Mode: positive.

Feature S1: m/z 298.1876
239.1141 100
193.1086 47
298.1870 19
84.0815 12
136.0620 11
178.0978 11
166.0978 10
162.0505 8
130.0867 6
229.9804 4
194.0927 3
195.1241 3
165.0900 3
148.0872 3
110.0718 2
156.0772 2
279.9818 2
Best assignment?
Ion formula probably C13H24N5O3+. Class: Carboxylic acids and derivatives. RT = 0.3 min.
Fragment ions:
84.0815 = C5H10N+
130.0867 = C6H12NO2+
136.0620 = C5H6N5+
166.0978 = C8H12N3O+
178.0978 = C9H12N3O+
193.1086 = C9H13N4O+
239.1141 = C10H15N4O3+ (loss of C3H9N)
298.1870 = C13H24N5O3+ (precursor)
Candidates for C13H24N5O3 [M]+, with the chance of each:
26% Diphthamide, C[N+](C)(C)C(CCc1nc(CC(N)C(=O)O)c[nH]1)C(N)=O
74% none of these

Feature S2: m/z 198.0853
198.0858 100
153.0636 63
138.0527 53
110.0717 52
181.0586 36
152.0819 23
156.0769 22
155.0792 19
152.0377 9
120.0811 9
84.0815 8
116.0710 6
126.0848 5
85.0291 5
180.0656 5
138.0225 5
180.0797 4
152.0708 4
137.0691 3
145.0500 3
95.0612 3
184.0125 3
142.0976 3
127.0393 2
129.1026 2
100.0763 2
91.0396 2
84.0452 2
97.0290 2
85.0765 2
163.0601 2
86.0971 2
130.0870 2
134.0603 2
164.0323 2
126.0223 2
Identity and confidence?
[M+Na]+ of C6H13N3O3, probably Citrulline, NC(=O)NCCCC(N)C(=O)O. Class: Carboxylic acids and derivatives. RT = 0.4 min.
Fragment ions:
84.0815 = C5H10N+
85.0291 = C4H5O2+
95.0612 = C5H7N2+
110.0717 = C5H8N3+ (loss of CH5NaO3)
116.0710 = C5H10NO2+ (piece *CCCC(N)C(=O)O)
137.0691 = C5H10N2NaO+ (loss of CH3NO2)
138.0527 = C5H9NNaO2+ (loss of CH4N2O)
153.0636 = C5H10N2NaO2+ (loss of CH3NO)
155.0792 = C5H12N2NaO2+ (loss of HNCO)
156.0769 = C6H10N3O2+ (loss of H3NaO)
181.0586 = C6H10N2NaO3+ (loss of NH3)
198.0858 = C6H13N3NaO3+ (precursor)
Candidates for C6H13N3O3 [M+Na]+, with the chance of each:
84% Citrulline, NC(=O)NCCCC(N)C(=O)O
16% none of these

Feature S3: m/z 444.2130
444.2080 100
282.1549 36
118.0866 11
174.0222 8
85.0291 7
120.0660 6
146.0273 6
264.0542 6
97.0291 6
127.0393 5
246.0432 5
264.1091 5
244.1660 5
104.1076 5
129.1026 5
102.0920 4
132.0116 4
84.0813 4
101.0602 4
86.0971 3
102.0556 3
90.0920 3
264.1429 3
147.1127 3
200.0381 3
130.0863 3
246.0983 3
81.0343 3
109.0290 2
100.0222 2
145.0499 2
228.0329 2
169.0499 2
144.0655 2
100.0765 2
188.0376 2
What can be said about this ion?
By mass alone: 147.1127 C6H15N2O2+, 145.0499 C6H9O4+, 144.0655 C6H10NO3+, 130.0863 C6H12NO2+, 129.1026 C6H13N2O+, 127.0393 C6H7O3+, 120.0660 C4H10NO3+, 118.0866 C5H12NO2+, 109.0290 C6H5O2+, 104.1076 C5H14NO+, 102.0920 C5H12NO+, 102.0556 C4H8NO2+, 101.0602 C5H9O2+, 97.0291 C5H5O2+, 90.0920 C4H12NO+, 86.0971 C5H12N+, 85.0291 C4H5O2+, 84.0813 C5H10N+, 81.0343 C5H5O+. Formula: undetermined. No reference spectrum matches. RT = 0.4 min

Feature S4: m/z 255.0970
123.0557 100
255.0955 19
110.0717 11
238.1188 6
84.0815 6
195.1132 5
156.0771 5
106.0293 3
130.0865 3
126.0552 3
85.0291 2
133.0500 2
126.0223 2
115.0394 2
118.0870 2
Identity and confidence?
[M]+ of C11H15N2O5, probably Nicotinamide riboside, NC(=O)c1ccc[n+](C2OC(CO)C(O)C2O)c1. RT = 0.4 min.
Fragment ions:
84.0815 = C5H10N+
123.0557 = C6H7N2O+
255.0955 = C11H15N2O5+ (precursor)
Candidates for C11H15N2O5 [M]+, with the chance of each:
85% Nicotinamide riboside, NC(=O)c1ccc[n+](C2OC(CO)C(O)C2O)c1
5% NC(=O)c1ccc[n+](C2(CO)OCC(O)C2O)c1
10% none of these

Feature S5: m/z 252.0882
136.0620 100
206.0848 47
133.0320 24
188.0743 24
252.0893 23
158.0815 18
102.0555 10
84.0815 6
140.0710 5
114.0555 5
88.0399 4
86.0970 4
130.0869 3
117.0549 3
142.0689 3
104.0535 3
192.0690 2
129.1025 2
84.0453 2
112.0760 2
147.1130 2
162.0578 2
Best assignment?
By mass alone: 158.0815 C7H12NO3+, 140.0710 C7H10NO2+, 102.0555 C4H8NO2+, 84.0815 C5H10N+. Formula: undetermined. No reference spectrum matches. RT = 0.6 min

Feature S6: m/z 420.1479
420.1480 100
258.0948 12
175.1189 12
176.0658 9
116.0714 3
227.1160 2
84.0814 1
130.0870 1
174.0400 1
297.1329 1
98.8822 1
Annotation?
Precursor loses C6H10O5 to 258.0948. By mass alone: 130.0870 C6H12NO2+, 116.0714 C5H10NO2+, 84.0814 C5H10N+. Formula: undetermined. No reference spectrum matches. RT = 0.6 min

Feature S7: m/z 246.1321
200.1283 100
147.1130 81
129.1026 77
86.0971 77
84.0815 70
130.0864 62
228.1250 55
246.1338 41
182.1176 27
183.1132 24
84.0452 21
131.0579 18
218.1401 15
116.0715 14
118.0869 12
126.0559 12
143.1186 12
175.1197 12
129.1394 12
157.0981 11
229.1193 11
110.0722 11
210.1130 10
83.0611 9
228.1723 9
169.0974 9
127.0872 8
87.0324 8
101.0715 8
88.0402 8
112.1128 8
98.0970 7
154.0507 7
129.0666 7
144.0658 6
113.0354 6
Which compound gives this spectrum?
Likely formula C11H19NO5 ([M+H]+, ion C11H20NO5+). RT = 0.6 min.
Fragment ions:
84.0452 = C4H6NO+
84.0815 = C5H10N+
86.0971 = C5H12N+
88.0402 = C3H6NO2+
98.0970 = C6H12N+
112.1128 = C7H14N+
116.0715 = C5H10NO2+
118.0869 = C5H12NO2+
126.0559 = C6H8NO2+
130.0864 = C6H12NO2+
144.0658 = C6H10NO3+
182.1176 = C10H16NO2+ (loss of CH2O2 + H2O)
200.1283 = C10H18NO3+ (loss of CH2O2)
210.1130 = C11H16NO3+ (loss of 2 H2O)
218.1401 = C10H20NO4+ (loss of CO)
246.1338 = C11H20NO5+ (precursor)

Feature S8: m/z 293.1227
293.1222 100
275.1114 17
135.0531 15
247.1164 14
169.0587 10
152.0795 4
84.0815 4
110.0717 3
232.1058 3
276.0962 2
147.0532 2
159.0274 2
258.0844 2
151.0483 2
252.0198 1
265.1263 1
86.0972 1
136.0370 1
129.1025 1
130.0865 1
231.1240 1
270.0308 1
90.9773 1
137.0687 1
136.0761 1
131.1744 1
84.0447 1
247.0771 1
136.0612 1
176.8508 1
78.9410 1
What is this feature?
Likely formula C11H18N4O4 ([M+Na]+, ion C11H18N4NaO4+). Class: Carboxylic acids and derivatives. This scan alone may not settle the call. RT = 0.7 min.
Fragment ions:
84.0447 = C4H6NO+
84.0815 = C5H10N+
86.0972 = C5H12N+
110.0717 = C5H8N3+
129.1025 = C6H13N2O+
130.0865 = C6H12NO2+
135.0531 = C5H8N2NaO+
136.0370 = C5H7NNaO2+
136.0612 = C4H10NO4+
136.0761 = C8H10NO+
137.0687 = C5H10N2NaO+
147.0532 = C6H8N2NaO+
151.0483 = C5H8N2NaO2+
152.0795 = C5H11N3NaO+
159.0274 = C5H4N4NaO+
169.0587 = C5H10N2NaO3+
232.1058 = C10H15N3NaO2+ (loss of CH3NO2)
247.1164 = C10H16N4NaO2+ (loss of CH2O2)
275.1114 = C11H16N4NaO3+ (loss of H2O)
276.0962 = C11H15N3NaO4+ (loss of NH3)
293.1222 = C11H18N4NaO4+ (precursor)

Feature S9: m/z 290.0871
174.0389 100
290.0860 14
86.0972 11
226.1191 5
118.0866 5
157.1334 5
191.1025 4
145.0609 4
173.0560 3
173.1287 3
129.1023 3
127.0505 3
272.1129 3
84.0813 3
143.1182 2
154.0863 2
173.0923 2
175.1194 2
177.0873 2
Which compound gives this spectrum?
Likely formula C10H13N5O4 ([M+Na]+, ion C10H13N5NaO4+). This scan alone may not settle the call. RT = 0.7 min.
Fragment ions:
174.0389 = C5H5N5NaO+
290.0860 = C10H13N5NaO4+ (precursor)
Candidates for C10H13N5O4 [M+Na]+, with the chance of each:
28% 2'-Deoxyguanosine, N=c1nc(O)c2ncn(C3CC(O)C(CO)O3)c2[nH]1
3% Nc1nc(=O)c2ncn(C3OC(CO)CC3O)c2[nH]1
69% none of these

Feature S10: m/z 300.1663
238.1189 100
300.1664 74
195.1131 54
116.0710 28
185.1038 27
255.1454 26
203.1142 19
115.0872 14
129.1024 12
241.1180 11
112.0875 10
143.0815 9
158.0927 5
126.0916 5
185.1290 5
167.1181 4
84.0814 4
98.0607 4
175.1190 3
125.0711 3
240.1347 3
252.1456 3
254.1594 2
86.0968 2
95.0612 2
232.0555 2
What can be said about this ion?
Precursor loses CH3NO to 255.1454. Tentative formulas, best first: C12H22N5O4+ (score 0.60, explains 100%). If right, neutral C12H21N5O4, [M+H]+. If C12H22N5O4+: peaks explained: 255.1454 C11H19N4O3+, 241.1180 C11H17N2O4+, 238.1189 C11H16N3O3+, 203.1142 C7H15N4O3+, 195.1131 C10H15N2O2+, 185.1290 C9H17N2O2+, 185.1038 C7H13N4O2+, 158.0927 C6H12N3O2+, 143.0815 C6H11N2O2+, 129.1024 C6H13N2O+, 126.0916 C7H12NO+, 116.0710 C5H10NO2+, 115.0872 C5H11N2O+, 112.0875 C5H10N3+. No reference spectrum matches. RT = 0.8 min

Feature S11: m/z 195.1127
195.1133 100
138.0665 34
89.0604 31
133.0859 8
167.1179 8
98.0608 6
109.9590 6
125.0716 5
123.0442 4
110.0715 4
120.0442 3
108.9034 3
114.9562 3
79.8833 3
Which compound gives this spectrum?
Ion formula probably C10H15N2O2+. RT = 1.2 min.
Fragment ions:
98.0608 = C5H8NO+ (loss of C5H7NO)
120.0442 = C7H6NO+ (loss of C3H9NO)
123.0442 = C7H7O2+ (loss of C3H8N2)
125.0716 = C6H9N2O+ (loss of C4H6O)
167.1179 = C9H15N2O+ (loss of CO)
195.1133 = C10H15N2O2+ (precursor)

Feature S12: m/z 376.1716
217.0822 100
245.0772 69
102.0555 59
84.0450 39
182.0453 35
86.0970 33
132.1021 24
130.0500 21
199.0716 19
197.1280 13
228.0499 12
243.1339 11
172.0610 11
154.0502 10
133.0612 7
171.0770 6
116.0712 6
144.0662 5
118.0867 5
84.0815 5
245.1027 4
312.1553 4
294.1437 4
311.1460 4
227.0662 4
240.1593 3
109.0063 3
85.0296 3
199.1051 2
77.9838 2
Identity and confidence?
[M+H]+ of C15H25N3O8; a weak lead is Asp-Glu-Leu, CC(C)CC(NC(=O)C(CCC(=O)O)NC(=O)C(N)CC(=O)O)C(=O)O or something close to it. RT = 2.5 min.
Fragment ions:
84.0450 = C4H6NO+
84.0815 = C5H10N+
86.0970 = C5H12N+
102.0555 = C4H8NO2+
116.0712 = C5H10NO2+
118.0867 = C5H12NO2+
130.0500 = C5H8NO3+
132.1021 = C6H14NO2+
133.0612 = C4H9N2O3+
144.0662 = C6H10NO3+
154.0502 = C7H8NO3+
171.0770 = C7H11N2O3+
172.0610 = C7H10NO4+
182.0453 = C8H8NO4+
197.1280 = C10H17N2O2+
199.0716 = C8H11N2O4+
217.0822 = C8H13N2O5+
227.0662 = C9H11N2O5+
228.0499 = C9H10NO6+
243.1339 = C11H19N2O4+
245.0772 = C9H13N2O6+
245.1027 = C11H17O6+
311.1460 = C11H23N2O8+ (loss of C4H3N)
312.1553 = C14H22N3O5+ (loss of CH2O2 + H2O)
Candidates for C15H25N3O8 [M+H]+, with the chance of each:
9% Asp-Glu-Ile, CCC(C)C(NC(=O)C(CCC(=O)O)NC(=O)C(N)CC(=O)O)C(=O)O
8% Asp-Glu-Leu, CC(C)CC(NC(=O)C(CCC(=O)O)NC(=O)C(N)CC(=O)O)C(=O)O
83% none of these

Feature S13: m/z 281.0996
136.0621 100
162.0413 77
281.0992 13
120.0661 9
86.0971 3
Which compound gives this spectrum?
Tentatively 3-hydroxy-2-(7H-purin-6-ylcarbamoylamino)butanoic acid, CC(O)C(NC(=O)Nc1ncnc2nc[nH]c12)C(=O)O (C10H12N6O4, [M+H]+). RT = 2.6 min.
Fragment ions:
120.0661 = C4H10NO3+
136.0621 = C5H6N5+
162.0413 = C6H4N5O+
281.0992 = C10H13N6O4+ (precursor)
Candidates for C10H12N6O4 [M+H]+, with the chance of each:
66% 3-hydroxy-2-(7H-purin-6-ylcarbamoylamino)butanoic acid, CC(O)C(NC(=O)Nc1ncnc2nc[nH]c12)C(=O)O
34% none of these

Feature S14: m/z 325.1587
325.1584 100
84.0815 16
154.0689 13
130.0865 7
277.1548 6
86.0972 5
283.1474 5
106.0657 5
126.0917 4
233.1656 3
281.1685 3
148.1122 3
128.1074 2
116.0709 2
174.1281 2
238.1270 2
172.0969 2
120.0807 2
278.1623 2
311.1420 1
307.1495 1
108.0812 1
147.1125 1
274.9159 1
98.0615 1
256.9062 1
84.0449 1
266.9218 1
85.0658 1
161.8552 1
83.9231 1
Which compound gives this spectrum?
Precursor loses C2H2O to 283.1474, CO2 to 281.1685, CH4S to 277.1548. Tentative formulas, best first: C16H25N2O3S+ (score 0.83, explains 100%). If right, neutral C16H24N2O3S, [M+H]+. If C16H25N2O3S+: assigned ions: 311.1420 C15H23N2O3S+, 307.1495 C16H23N2O2S+, 283.1474 C14H23N2O2S+, 281.1685 C15H25N2OS+, 277.1548 C15H21N2O3+, 238.1270 C13H20NOS+, 233.1656 C14H21N2O+, 174.1281 C12H16N+, 172.0969 C8H14NO3+, 154.0689 C8H12NS+, 148.1122 C10H14N+, 147.1125 C6H15N2O2+, 130.0865 C6H12NO2+, 128.1074 C7H14NO+, 126.0917 C7H12NO+, 120.0807 C8H10N+, 116.0709 C5H10NO2+, 108.0812 C7H10N+, 106.0657 C7H8N+, 86.0972 C5H12N+, 85.0658 C5H9O+, 84.0815 C5H10N+, 84.0449 C4H6NO+. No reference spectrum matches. RT = 2.8 min

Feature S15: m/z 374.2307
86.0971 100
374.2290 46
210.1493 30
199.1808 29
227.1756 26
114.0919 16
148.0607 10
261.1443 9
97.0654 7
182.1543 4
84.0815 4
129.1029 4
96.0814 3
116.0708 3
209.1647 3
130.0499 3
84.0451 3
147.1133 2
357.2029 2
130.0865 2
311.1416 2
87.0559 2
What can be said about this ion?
[M+H]+ of C17H31N3O6; a weak lead is Ile-Ile-Glu, CCC(C)C(N)C(=O)NC(C(=O)NC(CCC(=O)O)C(=O)O)C(C)CC or something close to it. RT = 2.9 min.
Fragment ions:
84.0815 = C5H10N+
86.0971 = C5H12N+
97.0654 = C6H9O+
114.0919 = C6H12NO+
129.1029 = C6H13N2O+
148.0607 = C5H10NO4+
182.1543 = C11H20NO+
199.1808 = C11H23N2O+
210.1493 = C12H20NO2+
227.1756 = C12H23N2O2+
261.1443 = C11H21N2O5+
374.2290 = C17H32N3O6+ (precursor)
Candidates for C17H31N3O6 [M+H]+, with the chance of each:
16% Ile-Ile-Glu, CCC(C)C(N)C(=O)NC(C(=O)NC(CCC(=O)O)C(=O)O)C(C)CC
10% Leu-Leu-Glu, CC(C)CC(N)C(=O)NC(CC(C)C)C(=O)NC(CCC(=O)O)C(=O)O
7% Ile-Leu-Glu, CCC(C)C(N)C(=O)NC(CC(C)C)C(=O)NC(CCC(=O)O)C(=O)O
5% Leu-Ile-Glu, CCC(C)C(NC(=O)C(N)CC(C)C)C(=O)NC(CCC(=O)O)C(=O)O
62% none of these

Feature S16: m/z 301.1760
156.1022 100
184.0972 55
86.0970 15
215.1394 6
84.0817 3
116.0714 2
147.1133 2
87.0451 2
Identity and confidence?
Ion formula probably C14H25N2O5+. Another ion of the same compound would help confirm this. RT = 3.3 min.
Fragment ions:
86.0970 = C5H12N+
156.1022 = C8H14NO2+
184.0972 = C9H14NO3+
215.1394 = C10H19N2O3+ (loss of C4H6O2)

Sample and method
Source: Mus musculus
MS platform: Q Exactive
Material: feces
Health: healthy
Extract: methanol-water (4:1)
Method: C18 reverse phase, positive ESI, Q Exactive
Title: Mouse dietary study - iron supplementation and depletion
Keywords: Dietary study, iron, metals
Accession: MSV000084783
